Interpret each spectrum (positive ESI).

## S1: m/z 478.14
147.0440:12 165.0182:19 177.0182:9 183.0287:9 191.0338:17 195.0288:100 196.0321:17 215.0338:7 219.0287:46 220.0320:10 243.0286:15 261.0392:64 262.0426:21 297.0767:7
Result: Likely calcium adduct ion: CaC15H34O12S+. Retention time: 148 s.

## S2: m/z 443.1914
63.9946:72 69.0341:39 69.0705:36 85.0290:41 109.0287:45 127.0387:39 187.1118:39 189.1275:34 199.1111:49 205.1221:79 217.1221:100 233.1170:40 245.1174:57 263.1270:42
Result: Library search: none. Formula: undetermined. By mass alone: 109.0287 C6H5O2+, 85.0290 C4H5O2+, 69.0705 C5H9+, 69.0341 C4H5O+. Retention time: 148 s.

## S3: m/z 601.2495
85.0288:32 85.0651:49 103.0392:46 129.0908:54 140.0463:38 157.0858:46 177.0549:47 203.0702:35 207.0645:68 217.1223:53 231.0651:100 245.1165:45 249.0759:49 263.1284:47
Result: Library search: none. Formula: undetermined. By mass alone: 103.0392 C4H7O3+, 85.0651 C5H9O+, 85.0288 C4H5O2+. Retention time: 148 s.

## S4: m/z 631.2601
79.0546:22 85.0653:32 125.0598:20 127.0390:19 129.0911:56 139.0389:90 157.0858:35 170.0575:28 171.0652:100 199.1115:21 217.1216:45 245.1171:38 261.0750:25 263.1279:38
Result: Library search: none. Formula: undetermined. By mass alone: 139.0389 C7H7O3+, 129.0911 C7H13O2+, 127.0390 C6H7O3+, 125.0598 C7H9O2+, 85.0653 C5H9O+, 79.0546 C6H7+. Retention time: 151 s.

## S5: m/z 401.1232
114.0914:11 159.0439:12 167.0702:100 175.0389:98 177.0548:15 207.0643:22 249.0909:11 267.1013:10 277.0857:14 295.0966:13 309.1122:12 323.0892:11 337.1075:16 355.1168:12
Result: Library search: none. Formula: undetermined. By mass alone: 114.0914 C6H12NO+. Retention time: 152 s.

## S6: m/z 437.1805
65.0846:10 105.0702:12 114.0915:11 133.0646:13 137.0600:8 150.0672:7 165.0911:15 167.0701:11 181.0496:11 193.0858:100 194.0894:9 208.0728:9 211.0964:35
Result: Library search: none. Formula: undetermined. By mass alone: 114.0915 C6H12NO+, 105.0702 C8H9+. Retention time: 156 s.

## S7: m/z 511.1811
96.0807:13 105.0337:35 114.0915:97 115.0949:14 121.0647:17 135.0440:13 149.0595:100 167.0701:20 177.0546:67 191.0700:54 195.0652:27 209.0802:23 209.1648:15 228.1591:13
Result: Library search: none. Formula: undetermined. By mass alone: 121.0647 C8H9O+, 114.0915 C6H12NO+, 96.0807 C6H10N+. Retention time: 159 s.

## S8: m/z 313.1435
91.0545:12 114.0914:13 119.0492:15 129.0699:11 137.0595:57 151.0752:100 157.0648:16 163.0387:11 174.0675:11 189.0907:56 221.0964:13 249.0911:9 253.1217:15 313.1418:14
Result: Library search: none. Formula: undetermined. By mass alone: 129.0699 C10H9+, 114.0914 C6H12NO+, 91.0545 C7H7+. Retention time: 160 s.

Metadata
Organism: Euphorbiaceae
Acquired on: Q-Exactive Plus
Preparation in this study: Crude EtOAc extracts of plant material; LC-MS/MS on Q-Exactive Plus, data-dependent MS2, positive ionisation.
Method: Q-Exactive Plus, ddMS2, positive mode
Extract: ethyl acetate
Setting: New Caledonia
Material: plant crude extract
Dataset: New Caledonian Euphorbiaceae part2
